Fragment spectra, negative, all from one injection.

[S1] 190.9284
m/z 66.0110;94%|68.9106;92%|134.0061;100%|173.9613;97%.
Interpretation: Reads as inorganic or metal-containing ion. This scan alone may not settle the call. tR 1.0 min. Energy setting: 57.

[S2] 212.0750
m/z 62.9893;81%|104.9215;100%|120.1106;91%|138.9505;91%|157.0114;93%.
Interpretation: Ion formula probably C10H14NO2S-. Some main peaks are unassigned, so the spectrum may be mixed. tR 1.0 min. Energy setting: 57.

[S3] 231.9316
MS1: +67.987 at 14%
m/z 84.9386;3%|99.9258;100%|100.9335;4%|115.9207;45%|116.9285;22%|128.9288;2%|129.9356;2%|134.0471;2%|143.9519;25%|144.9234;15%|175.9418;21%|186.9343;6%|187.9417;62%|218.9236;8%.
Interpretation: Reads as inorganic or metal-containing ion. tR 1.0 min. Energy setting: 57.

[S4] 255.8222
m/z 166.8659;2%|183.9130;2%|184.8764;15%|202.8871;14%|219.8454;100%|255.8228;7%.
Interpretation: Reads as inorganic or metal-containing ion. tR 1.1 min. Energy setting: 57.

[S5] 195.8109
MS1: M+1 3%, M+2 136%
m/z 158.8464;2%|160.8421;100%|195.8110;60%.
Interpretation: Reads as inorganic or metal-containing ion. tR 1.1 min. Energy setting: 57.

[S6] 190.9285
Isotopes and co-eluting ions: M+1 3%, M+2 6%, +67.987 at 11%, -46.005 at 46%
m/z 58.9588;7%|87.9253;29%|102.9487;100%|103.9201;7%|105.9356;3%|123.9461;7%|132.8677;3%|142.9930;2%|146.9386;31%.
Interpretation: Reads as inorganic or metal-containing ion. tR 1.1 min. Energy setting: 57.

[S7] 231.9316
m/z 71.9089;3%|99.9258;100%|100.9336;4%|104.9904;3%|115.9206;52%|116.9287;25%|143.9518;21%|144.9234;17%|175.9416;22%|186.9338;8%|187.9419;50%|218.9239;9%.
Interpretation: Reads as inorganic or metal-containing ion. tR 1.1 min. Energy setting: 57.

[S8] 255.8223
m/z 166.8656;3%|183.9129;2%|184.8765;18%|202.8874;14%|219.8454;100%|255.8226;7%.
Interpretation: Reads as inorganic or metal-containing ion. tR 1.1 min. Energy setting: 57.

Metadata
Source: Homo sapiens
Acquired on: Thermo Q Exactive HF hybrid Orbitrap
Treatment: mock infection (DMEM only)
Time: 4 days
Strain: A549
Material: A549 cells
Sample: genotype: Human
Data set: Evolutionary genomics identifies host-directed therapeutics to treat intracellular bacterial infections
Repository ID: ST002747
